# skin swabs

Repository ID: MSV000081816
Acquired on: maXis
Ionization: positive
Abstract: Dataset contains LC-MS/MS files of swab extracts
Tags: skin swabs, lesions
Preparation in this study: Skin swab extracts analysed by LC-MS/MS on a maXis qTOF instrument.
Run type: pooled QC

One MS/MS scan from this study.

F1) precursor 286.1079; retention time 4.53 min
125.095 23
141.070 21 C11H9+
149.139 21
197.764 10
253.051 19
258.107 23
268.097 100 C16H14NO3+ (loss of H2O)
269.094 22
Annotation: C16H16NO4+; most likely C16H15NO4 as [M+H]+. No structure assigned.
Candidates for C16H15NO4 [M+H]+, with the chance of each: Coumarin 343, O=C(O)c1cc2cc3c4c(c2oc1=O)CCCN4CCC3: 0.42; other: 0.58
